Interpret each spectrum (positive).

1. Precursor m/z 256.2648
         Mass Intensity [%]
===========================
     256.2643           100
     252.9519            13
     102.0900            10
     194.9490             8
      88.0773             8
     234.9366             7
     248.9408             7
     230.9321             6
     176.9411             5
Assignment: Ion formula C16H34NO+; adduct and structure open. This scan alone may not settle the call. RT = 462 s

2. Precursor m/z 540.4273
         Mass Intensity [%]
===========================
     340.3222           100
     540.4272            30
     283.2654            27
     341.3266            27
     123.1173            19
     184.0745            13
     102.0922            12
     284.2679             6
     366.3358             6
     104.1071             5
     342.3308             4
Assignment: Likely formula C31H57NO6 ([M+H]+, ion C31H58NO6+). Likely class: Fatty Acyls. Estimated probability 0.80. RT = 443 s.
Ranked candidates for C31H57NO6 [M+H]+: CCCCCCCCCCCCCCCC(=O)OCCN1C(C)(C)CC(OC(=O)CCC(=O)O)CC1(C)C (in silico): 0.23; other: 0.77

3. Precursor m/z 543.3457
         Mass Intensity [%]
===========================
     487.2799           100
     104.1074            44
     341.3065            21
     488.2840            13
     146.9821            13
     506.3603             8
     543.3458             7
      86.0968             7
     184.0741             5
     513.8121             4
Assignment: No confident formula. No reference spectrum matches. RT = 425 s

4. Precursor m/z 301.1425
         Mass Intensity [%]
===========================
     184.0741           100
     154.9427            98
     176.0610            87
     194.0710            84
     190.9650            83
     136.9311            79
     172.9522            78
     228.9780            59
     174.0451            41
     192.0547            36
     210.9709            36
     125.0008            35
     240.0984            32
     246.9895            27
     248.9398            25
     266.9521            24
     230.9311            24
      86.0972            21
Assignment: No confident formula. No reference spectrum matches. RT = 415 s

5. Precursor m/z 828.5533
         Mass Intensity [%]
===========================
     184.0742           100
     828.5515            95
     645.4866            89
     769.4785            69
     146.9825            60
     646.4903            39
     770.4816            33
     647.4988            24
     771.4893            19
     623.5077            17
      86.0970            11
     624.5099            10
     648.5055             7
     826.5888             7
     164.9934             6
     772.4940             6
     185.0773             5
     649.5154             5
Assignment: Tentative composition C46H80NNaO8P+. Likely class: Glycerophospholipids. Estimated probability 0.89. RT = 538 s

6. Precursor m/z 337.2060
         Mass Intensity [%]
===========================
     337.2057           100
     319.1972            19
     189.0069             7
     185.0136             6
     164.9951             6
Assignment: Losses from the precursor: H2O to 319.1972. Tentative composition C19H30ClN2O+. This scan alone may not settle the call. RT = 482 s

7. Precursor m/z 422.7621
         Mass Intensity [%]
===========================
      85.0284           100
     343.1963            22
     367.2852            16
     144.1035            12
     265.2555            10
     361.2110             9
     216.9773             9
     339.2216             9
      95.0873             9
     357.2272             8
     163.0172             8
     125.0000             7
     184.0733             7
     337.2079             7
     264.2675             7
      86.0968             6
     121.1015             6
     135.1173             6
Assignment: No confident formula. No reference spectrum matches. RT = 422 s

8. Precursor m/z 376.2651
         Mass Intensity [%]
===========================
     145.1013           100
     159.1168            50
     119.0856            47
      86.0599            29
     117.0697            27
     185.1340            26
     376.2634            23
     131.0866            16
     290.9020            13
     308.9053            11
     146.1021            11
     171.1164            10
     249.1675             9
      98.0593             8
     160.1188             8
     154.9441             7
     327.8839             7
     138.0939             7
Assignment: Tentative composition C26H34NO+. Estimated probability 0.58. RT = 448 s

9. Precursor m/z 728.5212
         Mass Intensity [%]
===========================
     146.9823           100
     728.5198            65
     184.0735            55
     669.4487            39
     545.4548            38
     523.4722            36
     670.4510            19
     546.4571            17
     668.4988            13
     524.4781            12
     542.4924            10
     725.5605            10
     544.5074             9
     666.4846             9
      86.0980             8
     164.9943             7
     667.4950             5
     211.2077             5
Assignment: Losses from the precursor: C3H9N to 669.4487. Likely formula C38H76NO8P ([M+Na]+, ion C38H76NNaO8P+). Likely class: Glycerophospholipids. Estimated probability 0.71. RT = 541 s

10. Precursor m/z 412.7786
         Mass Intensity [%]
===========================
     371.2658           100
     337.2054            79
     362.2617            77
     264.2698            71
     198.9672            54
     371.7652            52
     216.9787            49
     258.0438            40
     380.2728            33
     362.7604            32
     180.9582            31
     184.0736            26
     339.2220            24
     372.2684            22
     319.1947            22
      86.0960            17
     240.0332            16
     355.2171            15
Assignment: No confident formula. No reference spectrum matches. RT = 489 s

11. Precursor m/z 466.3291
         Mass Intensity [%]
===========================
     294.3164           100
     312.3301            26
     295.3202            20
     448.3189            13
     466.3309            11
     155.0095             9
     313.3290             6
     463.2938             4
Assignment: Losses from the precursor: H2O to 448.3189. Probably LPE O-18:1, C23H48NO6P, as [M+H]+. This scan alone may not settle the call. Estimated probability 0.84. RT = 433 s

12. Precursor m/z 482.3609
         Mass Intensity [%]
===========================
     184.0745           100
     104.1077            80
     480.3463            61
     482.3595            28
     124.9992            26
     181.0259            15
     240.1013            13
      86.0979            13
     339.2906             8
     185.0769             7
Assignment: Probably LPC O-16:0, C24H52NO6P, as [M+H]+. Estimated probability 0.75. RT = 399 s

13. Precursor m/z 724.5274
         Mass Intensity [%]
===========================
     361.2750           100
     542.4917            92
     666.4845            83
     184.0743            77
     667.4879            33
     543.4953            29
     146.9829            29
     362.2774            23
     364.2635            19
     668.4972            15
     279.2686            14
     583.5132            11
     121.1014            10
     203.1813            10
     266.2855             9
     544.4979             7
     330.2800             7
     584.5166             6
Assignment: Ion formula C41H75NO7P+; adduct and structure open. RT = 518 s

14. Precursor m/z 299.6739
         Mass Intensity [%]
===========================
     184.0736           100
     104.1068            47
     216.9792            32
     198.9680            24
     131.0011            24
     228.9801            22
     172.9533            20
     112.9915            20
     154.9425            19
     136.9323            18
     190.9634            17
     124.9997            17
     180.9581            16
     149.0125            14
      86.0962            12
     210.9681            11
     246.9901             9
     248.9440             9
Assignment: No confident formula. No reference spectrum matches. RT = 425 s

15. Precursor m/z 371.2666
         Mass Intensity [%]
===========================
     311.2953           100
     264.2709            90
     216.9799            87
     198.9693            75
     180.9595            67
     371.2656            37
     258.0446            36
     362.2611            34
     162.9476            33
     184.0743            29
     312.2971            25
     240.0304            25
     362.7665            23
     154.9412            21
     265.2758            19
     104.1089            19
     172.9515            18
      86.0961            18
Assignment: No confident formula. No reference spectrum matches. RT = 490 s

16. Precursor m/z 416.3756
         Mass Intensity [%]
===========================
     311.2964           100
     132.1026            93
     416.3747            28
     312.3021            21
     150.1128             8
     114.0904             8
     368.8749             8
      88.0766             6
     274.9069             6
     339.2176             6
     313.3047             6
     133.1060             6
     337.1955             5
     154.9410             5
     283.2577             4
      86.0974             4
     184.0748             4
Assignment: Tentative composition C24H50NO4+. This ion alone may not settle the call. Estimated probability 0.54. RT = 444 s

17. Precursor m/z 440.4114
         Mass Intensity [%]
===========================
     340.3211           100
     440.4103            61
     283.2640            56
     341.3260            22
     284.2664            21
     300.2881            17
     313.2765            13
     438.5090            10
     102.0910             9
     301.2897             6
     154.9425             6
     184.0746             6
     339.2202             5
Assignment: Tentative composition C27H54NO3+. This scan alone may not settle the call. Estimated probability 0.78. RT = 437 s.
Ranked candidates for C27H53NO3 [M+H]+: CCCCCCCCCCCCCCCC(=O)OCCN1C(C)(C)CC(O)CC1(C)C (in silico): 0.16; other: 0.84

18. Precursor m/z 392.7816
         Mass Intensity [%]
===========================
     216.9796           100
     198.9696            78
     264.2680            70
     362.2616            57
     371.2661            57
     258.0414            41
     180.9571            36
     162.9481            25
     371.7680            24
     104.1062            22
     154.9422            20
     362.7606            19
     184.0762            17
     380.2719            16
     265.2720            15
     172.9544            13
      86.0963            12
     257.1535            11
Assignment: No confident formula. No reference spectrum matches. RT = 494 s

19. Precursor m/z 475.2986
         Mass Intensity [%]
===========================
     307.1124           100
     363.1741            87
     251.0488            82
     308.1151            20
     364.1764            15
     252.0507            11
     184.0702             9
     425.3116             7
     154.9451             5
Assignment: Tentative composition C28H44O4P+. This scan alone may not settle the call. Estimated probability 0.86. RT = 465 s

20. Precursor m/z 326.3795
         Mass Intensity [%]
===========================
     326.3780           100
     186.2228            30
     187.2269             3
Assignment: [M]+ of C22H48N; a weak lead is Didecyl-dimethylammonium, CCCCCCCCCC[N+](C)(C)CCCCCCCCCC or something close to it. Likely class: Organonitrogen compounds. This scan alone may not settle the call. Estimated probability 0.61. RT = 445 s.
Ranked candidates for C22H48N [M]+: Didecyl-dimethylammonium, CCCCCCCCCC[N+](C)(C)CCCCCCCCCC: 0.61; other: 0.39

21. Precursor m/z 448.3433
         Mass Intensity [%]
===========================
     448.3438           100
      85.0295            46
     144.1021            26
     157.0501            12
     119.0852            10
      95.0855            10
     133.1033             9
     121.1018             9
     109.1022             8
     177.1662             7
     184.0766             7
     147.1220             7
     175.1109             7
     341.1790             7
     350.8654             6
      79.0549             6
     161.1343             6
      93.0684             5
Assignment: Ion formula C27H46NO4+; adduct and structure open. This scan alone may not settle the call. Estimated probability 0.94. RT = 399 s

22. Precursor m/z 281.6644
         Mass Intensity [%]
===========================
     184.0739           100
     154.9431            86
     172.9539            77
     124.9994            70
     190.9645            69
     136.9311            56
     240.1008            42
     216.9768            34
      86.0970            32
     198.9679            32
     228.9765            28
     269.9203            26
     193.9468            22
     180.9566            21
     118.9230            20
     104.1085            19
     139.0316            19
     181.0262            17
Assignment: Likely inorganic or metal-containing ion. Estimated probability 0.80. RT = 418 s

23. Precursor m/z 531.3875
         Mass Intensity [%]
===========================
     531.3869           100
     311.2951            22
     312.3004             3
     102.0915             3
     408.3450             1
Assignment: Likely formula C27H56O8 ([M+Na]+, ion C27H56NaO8+). Likely class: Organooxygen compounds. This ion alone may not settle the call. Estimated probability 0.71. RT = 455 s

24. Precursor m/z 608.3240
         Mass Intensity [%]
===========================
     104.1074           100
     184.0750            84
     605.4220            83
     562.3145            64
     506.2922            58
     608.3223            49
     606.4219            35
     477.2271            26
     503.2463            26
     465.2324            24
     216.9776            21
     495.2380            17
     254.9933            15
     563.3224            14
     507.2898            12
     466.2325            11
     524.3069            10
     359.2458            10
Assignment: No confident formula. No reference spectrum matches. RT = 427 s

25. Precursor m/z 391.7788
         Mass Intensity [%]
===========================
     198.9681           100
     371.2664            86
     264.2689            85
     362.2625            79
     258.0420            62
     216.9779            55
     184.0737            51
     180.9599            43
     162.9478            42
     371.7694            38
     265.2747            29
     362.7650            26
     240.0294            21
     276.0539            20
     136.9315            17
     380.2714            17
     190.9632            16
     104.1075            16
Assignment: No confident formula. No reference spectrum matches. RT = 492 s

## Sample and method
Source: Mus musculus
Acquired on: impact
Preparation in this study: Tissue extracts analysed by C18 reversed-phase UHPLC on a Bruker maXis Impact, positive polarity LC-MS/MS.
Material: cervix
Method: C18 RP-UHPLC positive maXis Impact
Treatment: GBS colonization
MassIVE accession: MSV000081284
